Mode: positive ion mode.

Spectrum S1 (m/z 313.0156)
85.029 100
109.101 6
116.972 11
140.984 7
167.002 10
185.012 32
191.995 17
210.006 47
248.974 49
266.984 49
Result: By mass alone: 109.101 C8H13+, 85.029 C4H5O2+. It comes off at 4.6 min.

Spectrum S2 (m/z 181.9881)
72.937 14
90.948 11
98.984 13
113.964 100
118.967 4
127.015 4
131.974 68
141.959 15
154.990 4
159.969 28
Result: Likely inorganic or metal-containing ion. It comes off at 4.6 min.

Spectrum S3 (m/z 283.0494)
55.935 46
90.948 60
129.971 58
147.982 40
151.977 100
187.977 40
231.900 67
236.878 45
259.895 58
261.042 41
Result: Likely inorganic or metal-containing ion. It comes off at 4.6 min.

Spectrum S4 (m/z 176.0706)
55.935 4
88.968 2
125.961 2
128.951 11
130.065 100 C9H8N+ (CH2O2 lost)
131.068 6
135.945 5
146.961 11
153.956 5
176.071 8 precursor
Result: Tentatively Indole-3-acetic acid, O=C(O)Cc1c[nH]c2ccccc12 or a related isomer (C10H9NO2, [M+H]+). It comes off at 4.6 min.
Possible structures for C10H9NO2 [M+H]+ (probability): Indole-3-acetic acid, O=C(O)Cc1c[nH]c2ccccc12 39% | none of these 61%

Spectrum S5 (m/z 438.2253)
86.096 19 C5H12N+
89.060 3
92.949 4
99.080 3
104.107 91 C5H14NO+
156.012 4
177.913 4
184.073 100 C5H15NO4P+
185.786 3
438.224 29 precursor
Result: C19H37NO8P+; most likely C19H36NO8P as [M+H]+. No structure assigned. It comes off at 4.6 min.

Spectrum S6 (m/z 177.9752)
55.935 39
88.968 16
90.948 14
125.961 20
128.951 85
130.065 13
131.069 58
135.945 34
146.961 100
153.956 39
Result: Likely inorganic or metal-containing ion. It comes off at 4.6 min.

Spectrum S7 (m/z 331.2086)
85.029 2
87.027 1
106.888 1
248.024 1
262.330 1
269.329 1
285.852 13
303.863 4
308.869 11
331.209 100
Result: The ion is C15H32NaO6+. This ion alone may not settle the call. It comes off at 4.7 min.

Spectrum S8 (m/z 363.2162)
81.070 6 C6H9+
93.070 7 C7H9+
104.975 6
121.064 7 C8H9O+
121.958 6
159.118 7 C12H15+
163.112 43 C11H15O+
267.176 10
345.206 8 C21H29O4+ (H2O lost)
363.217 100 precursor
Result: [M+H]+ of C21H30O5, probably Hydrocortisone, CC12CCC(=O)C=C1CCC1C2C(O)CC2(C)C1CCC2(O)C(=O)CO. Likely class: Steroids and steroid derivatives. It comes off at 4.9 min.
Possible structures for C21H30O5 [M+H]+ (probability): Hydrocortisone, CC12CCC(=O)C=C1CCC1C2C(O)CC2(C)C1CCC2(O)C(=O)CO 79% | COC1(C(=O)O)CCC2C3CCC4=CC(=O)CCC4(C)C3C(O)CC21C 7% | CC(=O)C1C(O)C(O)C2C3CCC4=CC(=O)CCC4(C)C3C(O)CC12C 6% | none of these 8%

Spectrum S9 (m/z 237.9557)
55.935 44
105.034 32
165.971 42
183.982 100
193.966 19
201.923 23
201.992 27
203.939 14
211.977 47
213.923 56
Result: Likely inorganic or metal-containing ion. It comes off at 5.0 min.

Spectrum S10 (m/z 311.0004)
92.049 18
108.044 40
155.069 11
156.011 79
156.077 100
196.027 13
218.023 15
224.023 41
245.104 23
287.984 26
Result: By mass alone: 108.044 C6H6NO+, 92.049 C6H6N+. It comes off at 5.0 min.

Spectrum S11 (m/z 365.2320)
105.070 33 C8H9+
225.164 12
243.174 13 C17H23O+
269.189 22 C19H25O+ (C2H8O4 lost)
283.205 11 C20H27O+ (CH6O4 lost)
299.198 14
311.201 34 C21H27O2+ (3 H2O lost)
317.210 12 C20H29O3+ (CH4O2 lost)
329.211 100 C21H29O3+ (2 H2O lost)
347.225 73
Result: Tentatively Tetrahydrocortisone, CC12CCC(O)CC1CCC1C2C(=O)CC2(C)C1CCC2(O)C(=O)CO or a related isomer (C21H32O5, [M+H]+). It comes off at 5.1 min.
Possible structures for C21H32O5 [M+H]+ (probability): Tetrahydrocortisone, CC12CCC(O)CC1CCC1C2C(=O)CC2(C)C1CCC2(O)C(=O)CO 42% | 18-Hydroxy-11-dehydrotetrahydrocorticosterone, CC12CCC(O)CC1CCC1C2C(=O)CC2(CO)C(C(=O)CO)CCC12 9% | CC12C=CC(=O)CC1CCC1C2CCC2(C)C1C(O)CC2(O)C(O)CO 4% | CC12C(=CC(=O)CC1O)CCC1C2CCC2(C)C1CCC2(O)C(O)CO 4% | none of these 41%

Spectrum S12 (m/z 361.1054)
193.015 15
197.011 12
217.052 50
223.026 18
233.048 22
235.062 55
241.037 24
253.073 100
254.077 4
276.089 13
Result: Formula candidates: C17H18ClN4O3+ 0.19. It comes off at 5.1 min.

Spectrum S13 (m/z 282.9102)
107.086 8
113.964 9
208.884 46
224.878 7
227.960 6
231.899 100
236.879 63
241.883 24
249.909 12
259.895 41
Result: Likely inorganic or metal-containing ion. It comes off at 5.4 min.

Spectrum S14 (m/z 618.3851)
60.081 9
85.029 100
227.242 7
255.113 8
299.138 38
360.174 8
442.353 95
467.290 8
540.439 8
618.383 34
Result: Mass differences fit C6H8O6 to 442.353. By mass alone: 85.029 C4H5O2+, 60.081 C3H10N+. Often a marker: 85.029 (the acylcarnitine marker); isomers are possible. It comes off at 5.4 min.

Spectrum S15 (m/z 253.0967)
90.977 6
104.050 5 C7H6N+
174.128 2
182.096 100 C13H12N+ (C2HNO2 lost)
183.100 6
225.102 15 C14H13N2O+ (CO lost)
225.888 2
230.893 8
248.903 6
253.097 11 precursor
Result: [M+H]+ of C15H12N2O2, probably phenytoin, O=C1NC(=O)C(c2ccccc2)(c2ccccc2)N1. It comes off at 5.5 min.
Possible structures for C15H12N2O2 [M+H]+ (probability): phenytoin, O=C1NC(=O)C(c2ccccc2)(c2ccccc2)N1 73% | 5-imino-4,4-diphenyl-1,3-oxazolidin-2-one, N=C1OC(=O)NC1(c1ccccc1)c1ccccc1 7% | 5,5-diphenylpyrazolidine-3,4-dione, O=C1NNC(c2ccccc2)(c2ccccc2)C1=O 6% | 6,6-diphenyl-4H-1,3,4-oxadiazin-5-one, O=C1NN=COC1(c1ccccc1)c1ccccc1 4% | none of these 10%

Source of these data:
Species: Homo sapiens
Acquired on: Q Exactive
Study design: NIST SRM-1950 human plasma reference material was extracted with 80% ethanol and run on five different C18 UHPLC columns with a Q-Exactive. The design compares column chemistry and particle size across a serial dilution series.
Run details: material: serum (NIST SRM 1950); method: Luna 1.6 um C18 PS; extract: 80% ethanol; dose: dilution factor 1
Data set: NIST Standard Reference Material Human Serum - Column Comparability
